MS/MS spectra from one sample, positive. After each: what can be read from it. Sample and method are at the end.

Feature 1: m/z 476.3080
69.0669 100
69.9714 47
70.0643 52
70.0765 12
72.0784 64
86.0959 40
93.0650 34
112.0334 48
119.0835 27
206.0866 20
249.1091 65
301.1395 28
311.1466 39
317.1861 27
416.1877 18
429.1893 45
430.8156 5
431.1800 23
Tentative composition C24H47NO6P+. This scan alone may not settle the call. Much of the strong signal is not assigned to this ion. Retention time: 2.3 min.

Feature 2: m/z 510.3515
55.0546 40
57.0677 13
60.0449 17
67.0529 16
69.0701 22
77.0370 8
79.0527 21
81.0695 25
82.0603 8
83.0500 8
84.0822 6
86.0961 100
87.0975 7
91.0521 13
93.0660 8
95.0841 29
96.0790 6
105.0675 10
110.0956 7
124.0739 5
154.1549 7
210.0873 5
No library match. Formula candidates: C27H48N3O6+, score 0.17. Fragments with one fitting formula: 86.0961 C5H12N+, 69.0701 C5H9+, 60.0449 C2H6NO+, 55.0546 C4H7+. Retention time: 2.3 min.

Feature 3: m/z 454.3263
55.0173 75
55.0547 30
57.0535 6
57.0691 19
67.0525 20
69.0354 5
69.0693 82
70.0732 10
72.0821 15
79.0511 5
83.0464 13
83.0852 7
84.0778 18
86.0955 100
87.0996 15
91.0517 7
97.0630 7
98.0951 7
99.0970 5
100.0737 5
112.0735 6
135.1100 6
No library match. Formula candidates: C24H44N3O5+, score 0.16. Fragments with one fitting formula: 98.0951 C6H12N+, 86.0955 C5H12N+, 83.0852 C6H11+, 72.0821 C4H10N+, 69.0693 C5H9+, 57.0691 C4H9+, 55.0547 C4H7+, 55.0173 C3H3O+. Retention time: 2.3 min.

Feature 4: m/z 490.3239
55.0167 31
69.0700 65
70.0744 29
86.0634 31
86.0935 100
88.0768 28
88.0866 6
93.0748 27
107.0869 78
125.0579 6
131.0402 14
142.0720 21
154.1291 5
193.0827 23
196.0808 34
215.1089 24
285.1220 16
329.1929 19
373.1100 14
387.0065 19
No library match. Formula: undetermined. Fragments with one fitting formula: 88.0866 C3H10N3+, 88.0768 C4H10NO+, 69.0700 C5H9+, 55.0167 C3H3O+. Retention time: 2.3 min.

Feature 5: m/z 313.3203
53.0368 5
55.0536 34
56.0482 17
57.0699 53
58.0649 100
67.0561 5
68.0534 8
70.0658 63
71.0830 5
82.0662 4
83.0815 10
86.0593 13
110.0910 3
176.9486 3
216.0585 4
Tentative composition C19H41N2O+. (p = 0.58). Retention time: 2.4 min.
Possible structures for C19H40N2O [M+H]+ (probability): N-[(dimethylamino)methyl]hexadecanamide, CCCCCCCCCCCCCCCC(=O)NCN(C)C, p=0.07; N-[3-(dimethylamino)propyl]tetradecanamide, CCCCCCCCCCCCCC(=O)NCCCN(C)C, p=0.05; not listed, p=0.88
Peaks: 86.0593: C4H8NO+; 70.0658: C4H8N+; 58.0649: C3H8N+; 57.0699: C4H9+; 56.0482: C3H6N+; 55.0536: C4H7+; 53.0368: C4H5+

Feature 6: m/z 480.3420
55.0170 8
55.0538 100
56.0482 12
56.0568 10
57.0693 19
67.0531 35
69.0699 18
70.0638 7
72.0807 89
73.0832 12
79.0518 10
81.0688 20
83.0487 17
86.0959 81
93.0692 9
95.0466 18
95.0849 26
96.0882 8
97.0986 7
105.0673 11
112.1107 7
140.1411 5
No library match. Formula candidates: C26H46N3O5+, score 0.14. Fragments with one fitting formula: 112.1107 C7H14N+, 86.0959 C5H12N+, 72.0807 C4H10N+, 70.0638 C4H8N+, 69.0699 C5H9+, 57.0693 C4H9+, 56.0482 C3H6N+, 55.0538 C4H7+, 55.0170 C3H3O+. Retention time: 2.4 min.

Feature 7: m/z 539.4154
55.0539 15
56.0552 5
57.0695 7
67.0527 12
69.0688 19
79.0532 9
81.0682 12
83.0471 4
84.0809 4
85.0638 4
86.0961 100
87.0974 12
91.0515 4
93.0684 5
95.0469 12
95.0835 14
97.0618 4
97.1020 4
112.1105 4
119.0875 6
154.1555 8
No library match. Formula: undetermined. Fragments with one fitting formula: 86.0961 C5H12N+, 69.0688 C5H9+, 57.0695 C4H9+, 55.0539 C4H7+. Retention time: 2.5 min.

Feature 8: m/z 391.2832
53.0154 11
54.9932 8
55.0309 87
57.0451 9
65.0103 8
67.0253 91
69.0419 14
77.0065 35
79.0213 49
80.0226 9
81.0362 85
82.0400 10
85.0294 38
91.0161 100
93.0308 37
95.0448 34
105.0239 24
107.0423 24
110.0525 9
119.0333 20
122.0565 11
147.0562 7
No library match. Formula: undetermined. Fragments with one fitting formula: 85.0294 C4H5O2+, 57.0451 C2H5N2+. Retention time: 2.7 min.

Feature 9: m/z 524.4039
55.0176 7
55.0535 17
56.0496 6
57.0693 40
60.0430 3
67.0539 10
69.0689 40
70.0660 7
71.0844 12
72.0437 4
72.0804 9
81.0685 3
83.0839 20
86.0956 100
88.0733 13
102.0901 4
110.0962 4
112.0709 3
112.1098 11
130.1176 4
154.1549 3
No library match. Formula candidates: C27H59NO6P+, score 0.34; C29H54N3O5+, score 0.13; C34H54NO3+, score 0.10. Fragments with one fitting formula: 86.0956 C5H12N+, 83.0839 C6H11+, 72.0804 C4H10N+, 71.0844 C5H11+, 70.0660 C4H8N+, 69.0689 C5H9+, 57.0693 C4H9+, 56.0496 C3H6N+, 55.0535 C4H7+, 55.0176 C3H3O+. Retention time: 2.7 min.

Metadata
Sample origin: Antarctic bacteria
MS platform: Agilent QTOF
Run details: medium: IMA; treatment: lipopolysaccharide (LPS)
Dataset: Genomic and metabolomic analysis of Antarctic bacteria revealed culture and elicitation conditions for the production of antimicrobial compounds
Tags: Metabolome, Antarctic, Bacteria
Repository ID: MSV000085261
